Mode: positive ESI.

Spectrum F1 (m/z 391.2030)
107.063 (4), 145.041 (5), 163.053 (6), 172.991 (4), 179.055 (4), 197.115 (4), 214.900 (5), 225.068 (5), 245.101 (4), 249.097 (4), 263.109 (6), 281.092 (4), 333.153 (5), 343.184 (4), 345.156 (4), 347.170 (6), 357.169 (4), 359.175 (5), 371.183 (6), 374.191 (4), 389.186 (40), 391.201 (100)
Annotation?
Ion formula probably C24H27N2O3+. This scan alone may not settle the call. RT 99 s.

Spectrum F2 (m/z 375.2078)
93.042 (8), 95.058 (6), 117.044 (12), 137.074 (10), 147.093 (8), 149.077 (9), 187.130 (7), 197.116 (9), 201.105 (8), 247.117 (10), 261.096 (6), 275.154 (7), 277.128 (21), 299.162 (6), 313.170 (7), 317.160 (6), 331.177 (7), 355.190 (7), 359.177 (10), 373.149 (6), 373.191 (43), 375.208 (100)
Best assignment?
Ion formula probably C24H27N2O2+. RT 99 s.

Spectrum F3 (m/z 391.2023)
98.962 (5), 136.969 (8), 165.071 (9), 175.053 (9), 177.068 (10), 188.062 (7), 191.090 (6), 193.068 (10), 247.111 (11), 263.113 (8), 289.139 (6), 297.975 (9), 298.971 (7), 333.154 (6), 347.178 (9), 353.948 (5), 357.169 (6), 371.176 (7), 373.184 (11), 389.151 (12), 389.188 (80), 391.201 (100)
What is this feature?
C24H27N2O3+; most likely C24H26N2O3 as [M+H]+. No structure assigned. RT 100 s.

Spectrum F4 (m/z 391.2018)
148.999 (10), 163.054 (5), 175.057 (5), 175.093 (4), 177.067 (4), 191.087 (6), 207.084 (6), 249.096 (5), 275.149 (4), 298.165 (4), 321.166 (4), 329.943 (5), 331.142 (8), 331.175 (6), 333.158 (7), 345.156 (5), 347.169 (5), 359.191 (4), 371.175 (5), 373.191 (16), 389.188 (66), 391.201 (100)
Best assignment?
C24H27N2O3+; most likely C24H26N2O3 as [M+H]+. No structure assigned. RT 102 s.

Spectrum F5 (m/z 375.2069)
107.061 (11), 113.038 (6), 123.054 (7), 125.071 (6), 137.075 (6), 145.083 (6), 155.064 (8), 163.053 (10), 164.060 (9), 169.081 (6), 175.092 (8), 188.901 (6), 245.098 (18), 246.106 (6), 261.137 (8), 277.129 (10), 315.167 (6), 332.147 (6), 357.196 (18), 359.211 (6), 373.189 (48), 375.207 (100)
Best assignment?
Mass differences fit H2O to 357.196. Small ions: 125.071 C6H9N2O+, 113.038 C9H5+, 107.061 C6H7N2+. RT 102 s.

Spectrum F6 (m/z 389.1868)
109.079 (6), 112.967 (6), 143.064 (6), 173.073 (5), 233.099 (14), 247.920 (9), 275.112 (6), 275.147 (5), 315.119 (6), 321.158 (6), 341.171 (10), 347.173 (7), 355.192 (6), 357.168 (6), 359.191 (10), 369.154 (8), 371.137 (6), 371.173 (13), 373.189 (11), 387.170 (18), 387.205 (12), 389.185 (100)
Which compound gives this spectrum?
Ion formula probably C24H25N2O3+. RT 103 s.

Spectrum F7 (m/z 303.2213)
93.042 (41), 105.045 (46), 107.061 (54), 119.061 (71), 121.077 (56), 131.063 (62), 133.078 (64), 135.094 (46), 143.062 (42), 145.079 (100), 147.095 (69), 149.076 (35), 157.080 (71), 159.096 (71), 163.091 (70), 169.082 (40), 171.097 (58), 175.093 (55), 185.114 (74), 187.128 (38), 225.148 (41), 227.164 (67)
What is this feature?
Unknown. RT 110 s.

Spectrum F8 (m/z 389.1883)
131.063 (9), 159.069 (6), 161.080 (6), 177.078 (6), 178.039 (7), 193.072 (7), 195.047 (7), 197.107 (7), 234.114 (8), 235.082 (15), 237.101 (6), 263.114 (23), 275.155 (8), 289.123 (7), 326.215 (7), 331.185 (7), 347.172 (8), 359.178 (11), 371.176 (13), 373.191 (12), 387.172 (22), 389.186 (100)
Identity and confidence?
Mass differences fit H2O to 371.176, CH2O to 359.178. RT 111 s.

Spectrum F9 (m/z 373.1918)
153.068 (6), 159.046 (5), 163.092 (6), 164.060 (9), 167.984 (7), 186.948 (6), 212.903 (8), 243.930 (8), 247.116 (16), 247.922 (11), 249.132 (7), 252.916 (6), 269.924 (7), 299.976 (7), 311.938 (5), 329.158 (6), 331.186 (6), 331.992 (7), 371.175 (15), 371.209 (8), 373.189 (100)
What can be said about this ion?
Ion formula probably C24H25N2O2+. Another ion of the same compound would help confirm this. RT 127 s.

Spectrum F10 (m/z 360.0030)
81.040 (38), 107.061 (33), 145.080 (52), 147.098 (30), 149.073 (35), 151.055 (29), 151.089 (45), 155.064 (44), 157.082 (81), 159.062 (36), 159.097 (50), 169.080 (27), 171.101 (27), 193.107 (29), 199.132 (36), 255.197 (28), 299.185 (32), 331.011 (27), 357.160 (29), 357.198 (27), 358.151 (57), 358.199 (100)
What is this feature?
Small ions: 151.055 C12H7+, 107.061 C6H7N2+. RT 128 s.

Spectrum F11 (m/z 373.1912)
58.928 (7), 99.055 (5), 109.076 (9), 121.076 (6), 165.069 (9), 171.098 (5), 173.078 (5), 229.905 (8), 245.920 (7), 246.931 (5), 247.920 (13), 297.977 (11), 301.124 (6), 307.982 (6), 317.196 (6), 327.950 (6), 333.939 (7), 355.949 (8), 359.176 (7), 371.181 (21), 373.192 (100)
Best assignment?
Ion formula probably C24H25N2O2+. Another ion of the same compound would help confirm this. RT 129 s.

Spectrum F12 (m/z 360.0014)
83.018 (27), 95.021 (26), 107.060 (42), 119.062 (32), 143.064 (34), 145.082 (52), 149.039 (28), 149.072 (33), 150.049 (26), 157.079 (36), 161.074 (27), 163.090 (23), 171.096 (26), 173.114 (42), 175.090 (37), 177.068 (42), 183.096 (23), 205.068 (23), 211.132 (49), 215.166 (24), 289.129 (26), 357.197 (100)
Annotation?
Small ions: 107.060 C6H7N2+. RT 133 s.

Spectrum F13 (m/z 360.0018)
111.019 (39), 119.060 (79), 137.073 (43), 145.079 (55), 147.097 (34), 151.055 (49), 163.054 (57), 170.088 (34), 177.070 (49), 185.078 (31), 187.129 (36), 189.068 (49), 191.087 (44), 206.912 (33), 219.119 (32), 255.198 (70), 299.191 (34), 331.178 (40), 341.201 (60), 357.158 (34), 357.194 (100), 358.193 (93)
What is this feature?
Small ions: 119.060 C7H7N2+, 111.019 C4H3N2O2+. RT 134 s.

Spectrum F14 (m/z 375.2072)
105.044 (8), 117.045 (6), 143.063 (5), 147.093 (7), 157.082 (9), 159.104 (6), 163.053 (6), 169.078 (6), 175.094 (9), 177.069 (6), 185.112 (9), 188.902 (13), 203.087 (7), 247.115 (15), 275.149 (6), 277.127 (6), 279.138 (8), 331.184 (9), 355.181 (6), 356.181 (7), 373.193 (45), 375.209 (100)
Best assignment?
Ion formula probably C24H27N2O2+. RT 141 s.

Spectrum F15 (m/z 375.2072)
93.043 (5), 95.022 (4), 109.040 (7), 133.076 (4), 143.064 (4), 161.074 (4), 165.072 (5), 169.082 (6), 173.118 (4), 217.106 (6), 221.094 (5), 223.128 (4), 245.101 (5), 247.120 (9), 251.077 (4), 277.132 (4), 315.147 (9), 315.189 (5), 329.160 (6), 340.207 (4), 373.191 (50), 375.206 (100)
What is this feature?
Ion formula probably C24H27N2O2+. RT 144 s.

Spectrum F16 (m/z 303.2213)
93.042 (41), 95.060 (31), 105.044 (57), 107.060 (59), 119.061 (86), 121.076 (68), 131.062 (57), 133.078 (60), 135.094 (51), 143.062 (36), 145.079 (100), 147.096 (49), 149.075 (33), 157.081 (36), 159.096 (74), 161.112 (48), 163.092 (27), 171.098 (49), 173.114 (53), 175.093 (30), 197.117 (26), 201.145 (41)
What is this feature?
Unassigned. RT 156 s.

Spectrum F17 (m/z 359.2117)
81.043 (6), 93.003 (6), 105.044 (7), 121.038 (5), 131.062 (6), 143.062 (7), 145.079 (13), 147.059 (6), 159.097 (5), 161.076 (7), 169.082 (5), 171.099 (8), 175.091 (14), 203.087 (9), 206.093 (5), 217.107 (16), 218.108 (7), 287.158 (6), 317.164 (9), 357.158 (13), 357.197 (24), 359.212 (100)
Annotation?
Mass differences fit C3H6 to 317.164. RT 158 s.

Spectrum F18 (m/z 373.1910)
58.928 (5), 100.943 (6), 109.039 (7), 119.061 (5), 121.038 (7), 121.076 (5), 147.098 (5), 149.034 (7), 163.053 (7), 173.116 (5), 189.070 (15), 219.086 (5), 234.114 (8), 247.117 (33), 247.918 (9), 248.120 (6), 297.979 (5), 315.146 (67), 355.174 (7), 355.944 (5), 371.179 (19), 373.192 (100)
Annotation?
Small ions: 121.076 C7H9N2+, 109.039 C5H5N2O+. RT 160 s.

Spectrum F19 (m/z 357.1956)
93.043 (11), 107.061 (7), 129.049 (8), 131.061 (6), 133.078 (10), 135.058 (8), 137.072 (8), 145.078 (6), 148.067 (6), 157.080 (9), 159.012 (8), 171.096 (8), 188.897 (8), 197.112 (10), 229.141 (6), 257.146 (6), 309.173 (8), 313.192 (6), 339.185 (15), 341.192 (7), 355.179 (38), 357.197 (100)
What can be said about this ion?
Mass differences fit H2O to 339.185. Small ions: 131.061 C8H7N2+. RT 161 s.

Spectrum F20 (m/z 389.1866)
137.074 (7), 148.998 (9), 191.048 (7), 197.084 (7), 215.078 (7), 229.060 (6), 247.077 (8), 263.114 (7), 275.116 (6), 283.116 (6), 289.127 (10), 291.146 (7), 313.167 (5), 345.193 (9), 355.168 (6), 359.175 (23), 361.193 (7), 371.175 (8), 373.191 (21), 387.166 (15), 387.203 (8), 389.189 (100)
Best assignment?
Mass differences fit H2O to 371.175, CH2O to 359.175. RT 163 s.

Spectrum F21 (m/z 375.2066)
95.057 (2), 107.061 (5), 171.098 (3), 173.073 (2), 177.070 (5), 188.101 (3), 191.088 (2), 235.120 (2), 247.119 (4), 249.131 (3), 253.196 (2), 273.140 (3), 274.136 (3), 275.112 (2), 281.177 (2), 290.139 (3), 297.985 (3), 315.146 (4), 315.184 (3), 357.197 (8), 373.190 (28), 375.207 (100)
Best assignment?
Mass differences fit C2H4O2 to 315.184. RT 164 s.

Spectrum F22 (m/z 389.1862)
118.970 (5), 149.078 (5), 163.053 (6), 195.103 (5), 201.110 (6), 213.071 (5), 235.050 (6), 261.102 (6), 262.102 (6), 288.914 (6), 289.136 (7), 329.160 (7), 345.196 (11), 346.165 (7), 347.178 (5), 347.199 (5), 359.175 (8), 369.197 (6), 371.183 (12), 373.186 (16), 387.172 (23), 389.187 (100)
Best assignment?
Mass differences fit CH2O to 359.175, CO2 to 345.196. RT 165 s.

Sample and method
Instrument: maXis
Sample metadata: extract: dichloromethane-methanol (1:1); run type: standard; method: C18 reverse phase, ESI positive, maXis
Project: Sarcophyton coral samples from Palau
